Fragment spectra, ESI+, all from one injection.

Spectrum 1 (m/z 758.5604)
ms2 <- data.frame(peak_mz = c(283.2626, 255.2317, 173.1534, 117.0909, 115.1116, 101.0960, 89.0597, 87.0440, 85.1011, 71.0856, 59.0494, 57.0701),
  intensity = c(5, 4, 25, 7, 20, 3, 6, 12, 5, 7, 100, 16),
  annotation = c("C18H35O2+", "C16H31O2+", "C10H21O2+", "C6H13O2+", "C7H15O+", NA, "C4H9O2+", "C4H7O2+", "C6H13+", "C5H11+", "C3H7O+", "C4H9+"))
ID: Best ion formula, uncertain: C38H80NO13+. This scan alone may not settle the call. RT 8.4 min.
Possible structures for C38H76O13 [M+NH4]+ (probability): 41% CCCCCCCCCCCCCCCC(=O)OCCOCCOCCOCCOCCOCCOCCOCCOCCOCCOCCO; 59% not listed

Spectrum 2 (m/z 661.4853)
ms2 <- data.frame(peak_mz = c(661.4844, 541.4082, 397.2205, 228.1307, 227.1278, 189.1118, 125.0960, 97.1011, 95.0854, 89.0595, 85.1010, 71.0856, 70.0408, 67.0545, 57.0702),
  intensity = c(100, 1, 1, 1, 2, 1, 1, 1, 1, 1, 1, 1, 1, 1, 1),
  annotation = c("precursor", NA, NA, NA, "C12H19O4+", "C9H17O4+", "C8H13O+", "C7H13+", "C7H11+", NA, "C6H13+", "C5H11+", NA, "C5H7+", "C4H9+"))
ID: Likely formula C34H70O10 ([M+Na]+, ion C34H70NaO10+). Another ion of the same compound would help confirm this. RT 8.6 min.

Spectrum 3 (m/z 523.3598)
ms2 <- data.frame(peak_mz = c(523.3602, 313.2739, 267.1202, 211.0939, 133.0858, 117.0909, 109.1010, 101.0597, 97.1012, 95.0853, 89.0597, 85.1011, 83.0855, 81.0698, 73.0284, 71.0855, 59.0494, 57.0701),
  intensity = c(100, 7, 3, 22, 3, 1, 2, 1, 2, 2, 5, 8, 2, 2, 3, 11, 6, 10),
  annotation = c("precursor", "C19H37O3+", "C12H20NaO5+", "C9H16NaO4+", NA, "C6H13O2+", "C8H13+", "C5H9O2+", "C7H13+", "C7H11+", NA, "C6H13+", "C6H11+", "C6H9+", "C3H5O2+", "C5H11+", "C3H7O+", "C4H9+"))
ID: Best ion formula, uncertain: C28H52NaO7+. RT 8.5 min.

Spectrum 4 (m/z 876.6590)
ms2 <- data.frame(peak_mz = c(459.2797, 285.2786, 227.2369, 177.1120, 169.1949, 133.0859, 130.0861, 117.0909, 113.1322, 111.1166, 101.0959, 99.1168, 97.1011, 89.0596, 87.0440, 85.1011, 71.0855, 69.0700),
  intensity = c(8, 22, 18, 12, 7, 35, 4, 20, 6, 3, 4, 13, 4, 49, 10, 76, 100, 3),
  annotation = c("C20H43O11+", "C18H37O2+", "C15H31O+", "C8H17O4+", "C12H25+", "C6H13O3+", NA, "C6H13O2+", "C8H17+", NA, NA, "C7H15+", NA, "C4H9O2+", "C4H7O2+", "C6H13+", "C5H11+", NA))
ID: Likely formula C44H90O15 ([M+NH4]+, ion C44H94NO15+). RT 8.4 min.
Possible structures for C44H90O15 [M+NH4]+ (probability): 19% CCCCCCCCCCCCOCC(C)OCC(C)OCC(C)OCC(C)OCCOCCOCCOCCOCCOCCOCCOCCOCCOCCO (in silico); 81% not listed

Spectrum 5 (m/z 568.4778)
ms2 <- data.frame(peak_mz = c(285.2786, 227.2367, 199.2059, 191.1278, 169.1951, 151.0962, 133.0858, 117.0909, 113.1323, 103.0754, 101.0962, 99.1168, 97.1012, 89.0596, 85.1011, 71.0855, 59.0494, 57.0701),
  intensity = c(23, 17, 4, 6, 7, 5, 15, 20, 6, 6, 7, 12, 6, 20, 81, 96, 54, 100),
  annotation = c("C18H37O2+", "C15H31O+", "C13H27O+", "C9H19O4+", "C12H25+", "C6H15O4+", NA, "C6H13O2+", "C8H17+", "C5H11O2+", "C6H13O+", "C7H15+", "C7H13+", NA, "C6H13+", "C5H11+", "C3H7O+", "C4H9+"))
ID: Tentatively CCCCCCCCCCCCOCC(C)OCC(C)OCC(C)OCC(C)OCCOCCOCCO or a related isomer (C30H62O8, [M+NH4]+). RT 8.6 min.
Possible structures for C30H62O8 [M+NH4]+ (probability): 22% CCCCCCCCCCCCOCC(C)OCC(C)OCC(C)OCC(C)OCCOCCOCCO; 14% CCCCCCCCCCCCCOCC(C)OCC(C)OCC(C)OCCOCCOCCOCCO; 64% not listed

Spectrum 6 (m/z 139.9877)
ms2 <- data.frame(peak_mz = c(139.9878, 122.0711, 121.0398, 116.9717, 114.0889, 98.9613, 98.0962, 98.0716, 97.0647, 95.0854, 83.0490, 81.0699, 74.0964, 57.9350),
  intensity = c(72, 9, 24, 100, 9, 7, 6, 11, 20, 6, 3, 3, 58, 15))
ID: Likely inorganic or metal-containing ion. This scan alone may not settle the call. RT 8.6 min.

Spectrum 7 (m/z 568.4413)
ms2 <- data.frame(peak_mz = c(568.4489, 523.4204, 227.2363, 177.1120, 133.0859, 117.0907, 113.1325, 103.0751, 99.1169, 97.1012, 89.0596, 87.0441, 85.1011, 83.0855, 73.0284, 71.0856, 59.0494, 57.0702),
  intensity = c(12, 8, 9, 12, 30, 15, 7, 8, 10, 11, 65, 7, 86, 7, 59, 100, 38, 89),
  annotation = c(NA, "C28H59O8+", "C15H31O+", "C8H17O4+", "C6H13O3+", "C6H13O2+", "C8H17+", "C5H11O2+", "C7H15+", "C7H13+", "C4H9O2+", "C4H7O2+", "C6H13+", "C6H11+", "C3H5O2+", "C5H11+", "C3H7O+", "C4H9+"))
ID: Likely formula C29H58O9 ([M+NH4]+, ion C29H62NO9+). RT 8.5 min.

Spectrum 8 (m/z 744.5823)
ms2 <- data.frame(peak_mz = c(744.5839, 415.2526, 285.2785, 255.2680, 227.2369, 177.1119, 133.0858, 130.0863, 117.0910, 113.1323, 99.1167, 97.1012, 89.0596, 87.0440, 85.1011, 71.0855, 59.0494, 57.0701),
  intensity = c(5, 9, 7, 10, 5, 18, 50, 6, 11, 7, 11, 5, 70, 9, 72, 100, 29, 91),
  annotation = c("precursor", "C18H39O10+", "C18H37O2+", "C17H35O+", "C15H31O+", "C8H17O4+", "C6H13O3+", NA, "C6H13O2+", "C8H17+", "C7H15+", "C7H13+", "C4H9O2+", "C4H7O2+", "C6H13+", "C5H11+", "C3H7O+", "C4H9+"))
ID: Likely formula C38H78O12 ([M+NH4]+, ion C38H82NO12+). Class: Organooxygen compounds. RT 8.6 min.
Possible structures for C38H78O12 [M+NH4]+ (probability): 15% CCCCCCCCCCCCOCC(C)OCC(C)OCC(C)OCC(C)OCCOCCOCCOCCOCCOCCOCCO (in silico); 85% not listed

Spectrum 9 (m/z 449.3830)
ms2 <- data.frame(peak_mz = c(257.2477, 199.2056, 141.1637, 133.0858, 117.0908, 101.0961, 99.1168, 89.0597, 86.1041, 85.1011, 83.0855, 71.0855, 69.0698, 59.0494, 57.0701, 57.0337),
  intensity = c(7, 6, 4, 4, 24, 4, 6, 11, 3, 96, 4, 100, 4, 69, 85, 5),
  annotation = c("C16H33O2+", "C13H27O+", NA, NA, "C6H13O2+", NA, "C7H15+", NA, NA, "C6H13+", NA, "C5H11+", NA, "C3H7O+", "C4H9+", "C3H5O+"))
ID: Likely formula C25H52O6 ([M+H]+, ion C25H53O6+). Class: Organooxygen compounds. RT 8.4 min.
Possible structures for C25H52O6 [M+H]+ (probability): 13% CCCCCCCCCCCCOCC(C)OCC(C)OCC(C)OCCOCCO; 6% CCCCCCCCCCOCC(C)OCC(C)OCC(C)OCC(C)OCC(C)O (in silico); 4% CCCCCCCCCCOC(C)COC(C)COC(C)COC(C)COC(C)CO; 77% not listed

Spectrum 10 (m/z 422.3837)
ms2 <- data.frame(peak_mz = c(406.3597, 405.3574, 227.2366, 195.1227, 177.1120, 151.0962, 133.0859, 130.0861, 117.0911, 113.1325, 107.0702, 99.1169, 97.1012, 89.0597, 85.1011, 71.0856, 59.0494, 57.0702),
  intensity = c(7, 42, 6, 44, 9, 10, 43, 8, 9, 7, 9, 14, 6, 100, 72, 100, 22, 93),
  annotation = c(NA, "C23H49O5+", "C15H31O+", "C8H19O5+", NA, "C6H15O4+", NA, NA, "C6H13O2+", "C8H17+", "C4H11O3+", "C7H15+", "C7H13+", NA, "C6H13+", "C5H11+", "C3H7O+", "C4H9+"))
ID: Tentatively 2-[2-[2-(2-pentadecoxyethoxy)ethoxy]ethoxy]ethanol, CCCCCCCCCCCCCCCOCCOCCOCCOCCO or a related isomer (C23H48O5, [M+NH4]+). RT 8.5 min.
Possible structures for C23H48O5 [M+NH4]+ (probability): 38% 2-[2-[2-(2-pentadecoxyethoxy)ethoxy]ethoxy]ethanol, CCCCCCCCCCCCCCCOCCOCCOCCOCCO; 62% not listed

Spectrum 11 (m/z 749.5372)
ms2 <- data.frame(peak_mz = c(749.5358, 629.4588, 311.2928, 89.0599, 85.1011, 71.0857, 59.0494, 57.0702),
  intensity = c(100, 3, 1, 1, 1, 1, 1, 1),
  annotation = c("precursor", "C33H66NaO9+", NA, "C4H9O2+", "C6H13+", "C5H11+", "C3H7O+", "C4H9+"))
ID: Likely formula C38H78O12 ([M+Na]+, ion C38H78NaO12+). Class: Organooxygen compounds. Another ion of the same compound would help confirm this. RT 8.5 min.

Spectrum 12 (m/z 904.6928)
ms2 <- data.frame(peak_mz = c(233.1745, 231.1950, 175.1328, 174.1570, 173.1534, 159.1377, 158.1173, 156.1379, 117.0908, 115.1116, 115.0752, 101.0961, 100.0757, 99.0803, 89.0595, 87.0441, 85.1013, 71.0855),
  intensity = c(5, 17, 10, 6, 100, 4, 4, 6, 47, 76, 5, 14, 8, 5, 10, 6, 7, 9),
  annotation = c("C12H25O4+", "C13H27O3+", "C9H19O3+", NA, "C10H21O2+", NA, NA, "C9H18NO+", "C6H13O2+", "C7H15O+", "C6H11O2+", "C6H13O+", NA, "C6H11O+", "C4H9O2+", "C4H7O2+", "C6H13+", "C5H11+"))
ID: Best ion formula, uncertain: C46H98NO15+. RT 8.6 min.
Possible structures for C46H94O15 [M+NH4]+ (probability): 43% CCCCOCC(C)OCC(C)OCC(C)OCC(C)OCC(C)OCC(C)OCC(C)OCC(C)OCC(C)OCC(C)OCC(C)OCC(C)OCC(C)OCC(C)O; 9% CCCCOC(C)COC(C)COC(C)COC(C)COC(C)COC(C)COC(C)COC(C)COC(C)COC(C)COC(C)COC(C)COC(C)COC(C)CO; 48% not listed

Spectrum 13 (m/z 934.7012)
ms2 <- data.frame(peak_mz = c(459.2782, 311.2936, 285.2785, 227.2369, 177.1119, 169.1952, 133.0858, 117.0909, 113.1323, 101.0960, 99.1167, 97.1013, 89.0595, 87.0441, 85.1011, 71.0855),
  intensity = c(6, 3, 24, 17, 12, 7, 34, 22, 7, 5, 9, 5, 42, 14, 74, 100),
  annotation = c("C20H43O11+", NA, "C18H37O2+", "C15H31O+", "C8H17O4+", "C12H25+", "C6H13O3+", "C6H13O2+", "C8H17+", "C6H13O+", "C7H15+", "C7H13+", "C4H9O2+", "C4H7O2+", "C6H13+", "C5H11+"))
ID: Likely formula C47H96O16 ([M+NH4]+, ion C47H100NO16+). RT 8.7 min.

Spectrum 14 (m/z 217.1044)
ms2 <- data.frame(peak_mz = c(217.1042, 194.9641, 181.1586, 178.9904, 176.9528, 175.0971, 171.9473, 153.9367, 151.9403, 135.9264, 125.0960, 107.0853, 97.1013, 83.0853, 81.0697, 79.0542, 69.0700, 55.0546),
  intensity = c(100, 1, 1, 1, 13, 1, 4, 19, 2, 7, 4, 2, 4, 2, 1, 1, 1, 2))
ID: Best ion formula, uncertain: C8H18NaO5+. This scan alone may not settle the call. RT 8.6 min.

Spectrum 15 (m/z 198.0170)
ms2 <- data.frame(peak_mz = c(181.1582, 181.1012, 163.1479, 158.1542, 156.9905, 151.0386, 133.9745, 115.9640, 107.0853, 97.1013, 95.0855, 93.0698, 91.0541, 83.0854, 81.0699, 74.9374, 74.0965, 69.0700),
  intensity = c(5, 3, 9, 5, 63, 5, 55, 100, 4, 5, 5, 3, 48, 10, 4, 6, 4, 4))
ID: Unassigned. RT 8.6 min.

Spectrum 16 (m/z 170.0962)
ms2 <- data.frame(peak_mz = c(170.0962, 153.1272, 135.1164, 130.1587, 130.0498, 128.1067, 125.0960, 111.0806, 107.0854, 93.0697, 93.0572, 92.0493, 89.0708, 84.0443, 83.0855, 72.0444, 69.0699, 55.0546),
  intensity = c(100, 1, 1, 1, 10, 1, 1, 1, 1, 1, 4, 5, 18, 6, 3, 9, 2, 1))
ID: The ion is C12H12N+. RT 8.4 min.

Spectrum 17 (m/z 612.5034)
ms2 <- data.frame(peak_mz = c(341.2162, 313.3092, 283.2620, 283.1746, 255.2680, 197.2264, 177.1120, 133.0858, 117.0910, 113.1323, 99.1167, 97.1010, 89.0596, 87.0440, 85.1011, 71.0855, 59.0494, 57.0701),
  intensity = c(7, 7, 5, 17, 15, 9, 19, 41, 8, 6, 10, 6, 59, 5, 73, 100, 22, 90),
  annotation = c("C15H33O8+", "C20H41O2+", "C18H35O2+", "C12H27O7+", "C17H35O+", "C14H29+", NA, NA, "C6H13O2+", "C8H17+", "C7H15+", "C7H13+", NA, "C4H7O2+", "C6H13+", "C5H11+", "C3H7O+", "C4H9+"))
ID: Tentatively CCCCCCCCCCCCOCC(C)OCC(C)OCC(C)OCC(C)OCCOCCOCCOCCO or a related isomer (C32H66O9, [M+NH4]+). RT 8.7 min.
Possible structures for C32H66O9 [M+NH4]+ (probability): 57% CCCCCCCCCCCCOCC(C)OCC(C)OCC(C)OCC(C)OCCOCCOCCOCCO; 43% not listed

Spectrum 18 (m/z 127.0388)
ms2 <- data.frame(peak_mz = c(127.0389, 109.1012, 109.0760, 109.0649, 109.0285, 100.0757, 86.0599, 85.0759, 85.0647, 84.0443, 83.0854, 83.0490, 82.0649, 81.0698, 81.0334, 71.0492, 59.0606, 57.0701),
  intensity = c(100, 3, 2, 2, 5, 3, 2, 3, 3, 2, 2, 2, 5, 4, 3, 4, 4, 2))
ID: Precursor loses H2O to 109.0285, CO2 to 83.0490, CH2O2 to 81.0334. Small ions: 109.0285 C6H5O2+, 83.0490 C5H7O+, 81.0334 C5H5O+, 71.0492 C4H7O+. RT 8.7 min.

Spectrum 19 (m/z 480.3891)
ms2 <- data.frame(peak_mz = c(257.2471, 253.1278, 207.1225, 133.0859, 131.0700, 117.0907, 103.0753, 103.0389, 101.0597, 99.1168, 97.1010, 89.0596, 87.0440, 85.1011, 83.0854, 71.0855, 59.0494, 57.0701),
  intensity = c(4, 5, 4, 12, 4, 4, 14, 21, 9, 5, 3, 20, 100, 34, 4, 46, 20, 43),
  annotation = c("C16H33O2+", "C10H21O7+", NA, NA, "C6H11O3+", NA, "C5H11O2+", "C4H7O3+", "C5H9O2+", "C7H15+", NA, NA, "C4H7O2+", "C6H13+", "C6H11+", "C5H11+", "C3H7O+", "C4H9+"))
ID: Likely formula C25H50O7 ([M+NH4]+, ion C25H54NO7+). This scan alone may not settle the call. RT 8.4 min.
Possible structures for C25H50O7 [M+NH4]+ (probability): 16% CCCCCCCCCCCCCOCCOCCOCCOCCOCCC(=O)OC; 84% not listed

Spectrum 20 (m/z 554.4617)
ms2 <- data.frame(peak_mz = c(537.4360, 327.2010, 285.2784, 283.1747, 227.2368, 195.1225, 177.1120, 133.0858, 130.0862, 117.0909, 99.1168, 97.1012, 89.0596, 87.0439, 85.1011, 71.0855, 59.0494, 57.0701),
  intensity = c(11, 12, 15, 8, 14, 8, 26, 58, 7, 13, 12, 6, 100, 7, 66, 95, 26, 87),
  annotation = c("C29H61O8+", "C14H31O8+", "C18H37O2+", "C12H27O7+", "C15H31O+", "C8H19O5+", NA, NA, NA, "C6H13O2+", "C7H15+", "C7H13+", NA, "C4H7O2+", "C6H13+", "C5H11+", "C3H7O+", "C4H9+"))
ID: Tentatively CCCCCCCCCCCCCCCOCCOCCOCCOCCOCCOCCOCCO or a related isomer (C29H60O8, [M+NH4]+). RT 8.4 min.
Possible structures for C29H60O8 [M+NH4]+ (probability): 63% CCCCCCCCCCCCCCCOCCOCCOCCOCCOCCOCCOCCO; 37% not listed

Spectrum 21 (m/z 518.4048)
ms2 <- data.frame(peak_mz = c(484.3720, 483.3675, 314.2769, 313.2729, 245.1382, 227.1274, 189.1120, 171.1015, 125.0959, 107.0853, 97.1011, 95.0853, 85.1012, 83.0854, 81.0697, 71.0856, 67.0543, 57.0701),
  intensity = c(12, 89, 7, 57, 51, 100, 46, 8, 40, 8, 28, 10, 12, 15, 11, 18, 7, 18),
  annotation = c(NA, "C28H51O6+", NA, "C19H37O3+", "C12H21O5+", "C12H19O4+", "C9H17O4+", "C9H15O3+", "C8H13O+", "C8H11+", "C7H13+", "C7H11+", "C6H13+", "C6H11+", "C6H9+", "C5H11+", "C5H7+", "C4H9+"))
ID: Best ion formula, uncertain: C28H56NO7+. RT 8.6 min.

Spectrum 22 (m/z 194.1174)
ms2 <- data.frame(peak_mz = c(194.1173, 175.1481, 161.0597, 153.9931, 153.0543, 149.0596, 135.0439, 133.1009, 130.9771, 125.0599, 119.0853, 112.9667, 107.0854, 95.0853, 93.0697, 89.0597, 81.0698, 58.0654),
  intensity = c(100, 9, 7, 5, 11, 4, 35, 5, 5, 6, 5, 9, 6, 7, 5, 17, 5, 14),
  annotation = c("precursor", NA, NA, NA, NA, "C9H9O2+", "C8H7O2+", "C10H13+", NA, "C7H9O2+", "C9H11+", NA, "C8H11+", "C7H11+", "C7H9+", NA, "C6H9+", "C3H8N+"))
ID: Likely formula C11H15NO2 ([M+H]+, ion C11H16NO2+). RT 8.4 min.
Possible structures for C11H15NO2 [M+H]+ (probability): 5% 3,4-Methylenedioxy-N-methylamphetamine (MDMA), CNC(C)Cc1ccc2c(c1)OCO2; 4% 1,3-Benzodioxolylbutanamine, CCC(N)Cc1ccc2c(c1)OCO2; 3% CNC(C)Cc1cccc(C(=O)O)c1 (in silico); 88% not listed

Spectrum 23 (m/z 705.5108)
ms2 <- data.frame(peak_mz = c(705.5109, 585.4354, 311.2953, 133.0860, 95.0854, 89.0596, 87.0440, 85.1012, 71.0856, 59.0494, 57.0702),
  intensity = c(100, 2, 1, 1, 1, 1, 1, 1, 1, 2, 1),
  annotation = c("precursor", "C33H61O8+", NA, "C6H13O3+", "C7H11+", "C4H9O2+", "C4H7O2+", "C6H13+", "C5H11+", "C3H7O+", "C4H9+"))
ID: Tentatively CCCCCCCCCCCCCCCCOCCOCCOCCOCCOCCOCCOCCOCCOCCOCCO or a related isomer (C36H74O11, [M+Na]+). Another ion of the same compound would help confirm this. RT 8.6 min.

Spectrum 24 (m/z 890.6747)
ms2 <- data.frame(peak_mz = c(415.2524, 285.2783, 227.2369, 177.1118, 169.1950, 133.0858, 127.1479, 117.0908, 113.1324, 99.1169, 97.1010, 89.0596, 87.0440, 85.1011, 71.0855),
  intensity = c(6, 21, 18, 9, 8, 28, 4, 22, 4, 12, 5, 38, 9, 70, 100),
  annotation = c("C18H39O10+", "C18H37O2+", "C15H31O+", "C8H17O4+", "C12H25+", "C6H13O3+", NA, "C6H13O2+", "C8H17+", "C7H15+", "C7H13+", "C4H9O2+", "C4H7O2+", "C6H13+", "C5H11+"))
ID: Likely formula C45H92O15 ([M+NH4]+, ion C45H96NO15+). RT 8.7 min.
Possible structures for C45H92O15 [M+NH4]+ (probability): 9% CCCCCCCCCCCCOCC(C)OCC(C)OCC(C)OCC(C)OCC(C)OCCOCCOCCOCCOCCOCCOCCOCCOCCO (in silico); 4% CCCCCCCCCCCCOCC(C)OCC(C)OCC(C)OCCOCCOCCOCCOCCOCCOCCOCCOCCOCCOCCOCC (in silico); 87% not listed

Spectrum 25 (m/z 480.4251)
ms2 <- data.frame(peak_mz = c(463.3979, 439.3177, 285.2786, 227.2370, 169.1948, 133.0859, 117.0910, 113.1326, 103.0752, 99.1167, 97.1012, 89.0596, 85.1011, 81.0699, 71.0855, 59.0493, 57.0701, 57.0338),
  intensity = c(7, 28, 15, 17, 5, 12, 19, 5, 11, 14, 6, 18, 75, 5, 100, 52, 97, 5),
  annotation = c("C26H55O6+", NA, NA, "C15H31O+", "C12H25+", NA, "C6H13O2+", "C8H17+", "C5H11O2+", "C7H15+", "C7H13+", NA, "C6H13+", "C6H9+", "C5H11+", "C3H7O+", "C4H9+", "C3H5O+"))
ID: Tentatively CCCCCCCCCCCCCOCC(C)OCC(C)OCC(C)OCCOCCO or a related isomer (C26H54O6, [M+NH4]+). RT 8.7 min.
Possible structures for C26H54O6 [M+NH4]+ (probability): 35% CCCCCCCCCCCCCOCC(C)OCC(C)OCC(C)OCCOCCO; 5% CCCCCCCCCCCCCCOCC(C)OCC(C)OCCOCCOCCO; 60% not listed

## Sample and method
Source given for the study: built environment
Mass spectrometer: Q Exactive
Extract: 50% ethanol
Surface location: water_fountain
Method: C18 positive ESI Q Exactive Plus
Material: metal surface swab
Setting: office building
Project: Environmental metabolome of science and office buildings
